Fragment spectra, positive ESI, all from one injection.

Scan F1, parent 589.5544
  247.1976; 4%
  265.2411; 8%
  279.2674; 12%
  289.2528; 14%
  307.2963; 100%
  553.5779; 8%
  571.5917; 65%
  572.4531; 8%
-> Best ion formula, uncertain: C39H73O3+. Much of the strong signal is not assigned to this ion. tR 53.1 min.

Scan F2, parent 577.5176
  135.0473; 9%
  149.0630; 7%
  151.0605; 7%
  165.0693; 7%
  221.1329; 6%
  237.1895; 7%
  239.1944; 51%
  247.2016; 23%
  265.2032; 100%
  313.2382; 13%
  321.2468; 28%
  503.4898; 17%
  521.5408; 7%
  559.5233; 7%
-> Composition C37H69O4+; not identified further. A better scan would help confirm this. Much of the strong signal is not assigned to this ion. tR 53.0 min.

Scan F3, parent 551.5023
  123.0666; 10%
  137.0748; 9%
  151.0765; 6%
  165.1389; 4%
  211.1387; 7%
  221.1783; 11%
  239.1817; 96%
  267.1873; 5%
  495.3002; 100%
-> Composition C35H67O4+; not identified further. A better scan would help confirm this. tR 53.4 min.

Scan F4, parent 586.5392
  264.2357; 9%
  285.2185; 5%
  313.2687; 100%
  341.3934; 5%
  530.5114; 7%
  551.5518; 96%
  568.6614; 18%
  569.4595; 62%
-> Best ion formula, uncertain: C35H72NO5+. A better scan would help confirm this. Much of the strong signal is not assigned to this ion. tR 53.4 min.

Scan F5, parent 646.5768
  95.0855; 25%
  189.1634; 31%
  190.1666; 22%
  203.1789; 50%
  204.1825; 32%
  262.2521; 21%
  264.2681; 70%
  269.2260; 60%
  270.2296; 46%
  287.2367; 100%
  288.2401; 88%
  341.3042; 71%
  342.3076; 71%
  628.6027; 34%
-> Best ion formula, uncertain: C41H76NO4+. tR 53.8 min.
Fragment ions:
  95.0855 = C7H11+
  189.1634 = C14H21+
  203.1789 = C15H23+
  262.2521 = C18H32N+
  264.2681 = C18H34N+
  269.2260 = C20H29+
  287.2367 = C20H31O+
  341.3042 = C21H41O3+

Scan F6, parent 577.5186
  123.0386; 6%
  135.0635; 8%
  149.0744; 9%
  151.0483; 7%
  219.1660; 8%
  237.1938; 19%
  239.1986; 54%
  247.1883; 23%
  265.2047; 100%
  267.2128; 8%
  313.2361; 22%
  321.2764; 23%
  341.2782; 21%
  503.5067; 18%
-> Best ion formula, uncertain: C37H69O4+. A better scan would help confirm this. tR 54.0 min.

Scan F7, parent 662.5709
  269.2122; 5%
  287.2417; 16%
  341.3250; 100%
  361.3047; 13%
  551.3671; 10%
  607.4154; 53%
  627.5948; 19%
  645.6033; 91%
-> Composition C41H76NO5+; not identified further. A better scan would help confirm this. Much of the strong signal is not assigned to this ion. tR 53.9 min.

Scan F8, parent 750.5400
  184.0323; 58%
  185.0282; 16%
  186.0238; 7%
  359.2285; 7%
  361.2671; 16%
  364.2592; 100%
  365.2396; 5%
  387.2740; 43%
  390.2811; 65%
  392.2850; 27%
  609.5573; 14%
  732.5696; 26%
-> Composition C43H77NO7P+; not identified further. tR 53.0 min.

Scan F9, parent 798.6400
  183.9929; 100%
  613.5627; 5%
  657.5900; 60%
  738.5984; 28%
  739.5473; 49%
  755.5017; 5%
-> Best ion formula, uncertain: C46H89NO7P+. A better scan would help confirm this. tR 53.6 min.

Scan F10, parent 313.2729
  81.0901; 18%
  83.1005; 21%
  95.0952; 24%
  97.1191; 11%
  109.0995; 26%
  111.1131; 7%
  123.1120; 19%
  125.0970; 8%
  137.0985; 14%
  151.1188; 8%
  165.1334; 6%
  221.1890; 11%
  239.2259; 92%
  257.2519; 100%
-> Best ion formula, uncertain: C19H37O3+. Much of the strong signal is not assigned to this ion. tR 53.4 min.

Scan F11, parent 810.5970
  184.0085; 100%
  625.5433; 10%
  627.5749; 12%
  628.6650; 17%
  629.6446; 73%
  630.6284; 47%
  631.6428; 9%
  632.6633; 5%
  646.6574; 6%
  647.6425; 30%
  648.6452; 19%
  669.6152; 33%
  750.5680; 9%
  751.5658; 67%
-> Best ion formula, uncertain: C46H85NO8P+. A better scan would help confirm this. tR 53.3 min.
Fragment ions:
  627.5749 = C45H73N+•
  669.6152 = C45H81O3+
  751.5658 = C44H80O7P+

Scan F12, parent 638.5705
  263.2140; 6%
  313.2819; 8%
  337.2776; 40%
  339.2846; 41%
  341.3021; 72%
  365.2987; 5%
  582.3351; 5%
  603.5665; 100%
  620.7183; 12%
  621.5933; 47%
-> Composition C39H76NO5+; not identified further. Much of the strong signal is not assigned to this ion. tR 54.4 min.

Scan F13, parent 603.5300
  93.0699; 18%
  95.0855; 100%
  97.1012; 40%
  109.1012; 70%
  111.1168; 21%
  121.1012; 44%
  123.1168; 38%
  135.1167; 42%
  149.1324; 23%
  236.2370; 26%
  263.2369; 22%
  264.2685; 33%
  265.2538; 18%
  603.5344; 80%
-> Ion C39H71O4+, likely [M+H-H2O]+ of C39H72O5; structure open. Likely class: Glycerolipids. tR 54.6 min.
Fragment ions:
  93.0699 = C7H9+
  95.0855 = C7H11+
  97.1012 = C7H13+
  109.1012 = C8H13+
  111.1168 = C8H15+
  121.1012 = C9H13+
  123.1168 = C9H15+
  135.1167 = C10H15+
  149.1324 = C11H17+
  263.2369 = C18H31O+
  603.5344 = C39H71O4+ precursor

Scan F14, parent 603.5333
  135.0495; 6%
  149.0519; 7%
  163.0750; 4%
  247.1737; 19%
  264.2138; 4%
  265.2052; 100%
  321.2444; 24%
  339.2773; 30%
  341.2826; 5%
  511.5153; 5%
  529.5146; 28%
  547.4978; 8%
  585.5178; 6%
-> Composition C39H71O4+; not identified further. A better scan would help confirm this. Much of the strong signal is not assigned to this ion. tR 53.4 min.

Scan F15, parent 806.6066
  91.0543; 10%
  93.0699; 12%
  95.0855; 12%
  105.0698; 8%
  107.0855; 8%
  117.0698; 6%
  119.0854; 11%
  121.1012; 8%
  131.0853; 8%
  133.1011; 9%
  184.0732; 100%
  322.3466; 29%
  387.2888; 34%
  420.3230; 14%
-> Best ion formula, uncertain: C47H85NO7P+. tR 53.8 min.
Fragment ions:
  91.0543 = C7H7+
  93.0699 = C7H9+
  95.0855 = C7H11+
  105.0698 = C8H9+
  107.0855 = C8H11+
  117.0698 = C9H9+
  119.0854 = C9H11+
  121.1012 = C9H13+
  131.0853 = C10H11+
  133.1011 = C10H13+
  184.0732 = C5H15NO4P+
  322.3466 = C22H44N+
  387.2888 = C25H39O3+
  420.3230 = C22H47NO4P+

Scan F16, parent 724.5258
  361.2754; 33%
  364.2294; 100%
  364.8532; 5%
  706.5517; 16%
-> Best ion formula, uncertain: C41H75NO7P+. Likely class: Glycerophospholipids. tR 53.6 min.

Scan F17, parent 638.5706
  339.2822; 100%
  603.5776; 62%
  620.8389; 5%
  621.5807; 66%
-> Best ion formula, uncertain: C39H76NO5+. Much of the strong signal is not assigned to this ion. tR 53.3 min.

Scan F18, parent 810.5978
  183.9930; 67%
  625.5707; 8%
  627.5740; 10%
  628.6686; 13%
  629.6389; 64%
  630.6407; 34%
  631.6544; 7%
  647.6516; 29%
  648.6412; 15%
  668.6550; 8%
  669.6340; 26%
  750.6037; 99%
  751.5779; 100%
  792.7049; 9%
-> Best ion formula, uncertain: C46H85NO8P+. tR 54.4 min.

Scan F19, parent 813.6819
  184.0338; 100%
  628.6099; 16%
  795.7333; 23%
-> Best ion formula, uncertain: C47H94N2O6P+. A better scan would help confirm this. Much of the strong signal is not assigned to this ion. tR 52.9 min.

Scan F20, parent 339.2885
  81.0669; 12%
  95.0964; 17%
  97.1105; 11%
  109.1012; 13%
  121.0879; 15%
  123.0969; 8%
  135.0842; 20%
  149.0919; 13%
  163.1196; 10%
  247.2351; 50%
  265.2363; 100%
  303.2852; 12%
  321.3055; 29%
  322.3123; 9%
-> Composition C21H39O3+; not identified further. A better scan would help confirm this. Much of the strong signal is not assigned to this ion. tR 53.3 min.

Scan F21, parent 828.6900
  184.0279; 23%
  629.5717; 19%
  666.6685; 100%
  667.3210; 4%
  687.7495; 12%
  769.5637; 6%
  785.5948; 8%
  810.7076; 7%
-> Composition C48H94NO9+; not identified further. A better scan would help confirm this. tR 54.6 min.
Fragment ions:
  629.5717 = C38H77O6+
  666.6685 = C47H86O+•

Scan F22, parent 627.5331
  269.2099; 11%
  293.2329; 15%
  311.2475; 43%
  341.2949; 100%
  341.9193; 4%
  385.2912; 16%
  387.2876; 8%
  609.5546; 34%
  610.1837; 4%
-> Composition C41H71O4+; not identified further. A better scan would help confirm this. Much of the strong signal is not assigned to this ion. tR 52.8 min.

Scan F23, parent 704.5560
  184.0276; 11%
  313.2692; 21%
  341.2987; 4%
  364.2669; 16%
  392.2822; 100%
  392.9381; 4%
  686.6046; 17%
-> Best ion formula, uncertain: C39H79NO7P+. A better scan would help confirm this. Much of the strong signal is not assigned to this ion. tR 53.4 min.

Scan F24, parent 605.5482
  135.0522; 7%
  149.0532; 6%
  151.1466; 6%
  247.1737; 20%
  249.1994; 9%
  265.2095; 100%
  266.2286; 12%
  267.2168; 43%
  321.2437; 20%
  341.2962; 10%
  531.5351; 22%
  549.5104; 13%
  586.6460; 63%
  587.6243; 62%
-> Best ion formula, uncertain: C39H73O4+. A better scan would help confirm this. Much of the strong signal is not assigned to this ion. tR 54.5 min.

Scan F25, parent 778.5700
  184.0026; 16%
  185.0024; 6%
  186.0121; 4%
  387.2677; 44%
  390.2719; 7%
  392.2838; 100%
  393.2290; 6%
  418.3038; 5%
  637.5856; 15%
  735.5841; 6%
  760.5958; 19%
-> Best ion formula, uncertain: C45H81NO7P+. A better scan would help confirm this. tR 52.9 min.
Fragment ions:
  387.2677 = C28H35O+

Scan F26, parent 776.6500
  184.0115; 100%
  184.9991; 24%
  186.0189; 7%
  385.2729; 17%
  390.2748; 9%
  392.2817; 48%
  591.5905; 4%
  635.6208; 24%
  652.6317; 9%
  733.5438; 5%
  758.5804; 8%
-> Best ion formula, uncertain: C44H91NO7P+. A better scan would help confirm this. tR 54.7 min.
Fragment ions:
  184.9991 = C7H6O4P+
  390.2748 = C20H41NO4P+

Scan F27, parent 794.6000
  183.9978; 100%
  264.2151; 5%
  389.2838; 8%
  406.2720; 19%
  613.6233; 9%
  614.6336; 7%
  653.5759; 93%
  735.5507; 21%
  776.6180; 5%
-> Best ion formula, uncertain: C46H85NO7P+. A better scan would help confirm this. tR 54.5 min.

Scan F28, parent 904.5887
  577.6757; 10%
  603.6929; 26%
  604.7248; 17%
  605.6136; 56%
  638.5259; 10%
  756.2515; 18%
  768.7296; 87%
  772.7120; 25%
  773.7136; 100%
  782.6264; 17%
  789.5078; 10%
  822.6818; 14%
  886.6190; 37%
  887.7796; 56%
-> Best ion formula, uncertain: C47H87NO13P+. Much of the strong signal is not assigned to this ion. tR 52.8 min.

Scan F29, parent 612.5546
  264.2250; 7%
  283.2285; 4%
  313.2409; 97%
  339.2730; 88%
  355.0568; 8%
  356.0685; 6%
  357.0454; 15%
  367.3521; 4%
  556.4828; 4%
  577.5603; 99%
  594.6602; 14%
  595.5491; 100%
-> Composition C37H74NO5+; not identified further. A better scan would help confirm this. tR 53.1 min.

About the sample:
Source: Homo sapiens
Mass spectrometer: LTQ Orbitrap Velos
Study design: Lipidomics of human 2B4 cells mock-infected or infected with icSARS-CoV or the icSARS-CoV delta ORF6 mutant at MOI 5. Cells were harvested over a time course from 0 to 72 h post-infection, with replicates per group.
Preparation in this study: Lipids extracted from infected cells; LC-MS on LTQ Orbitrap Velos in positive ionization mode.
Treatment: icSARS-CoV delta ORF6 mutant infection
Dose: MOI 5
Strain: 2B4
Material: cells
Method: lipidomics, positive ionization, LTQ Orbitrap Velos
Time: 0 h post-infection
Project: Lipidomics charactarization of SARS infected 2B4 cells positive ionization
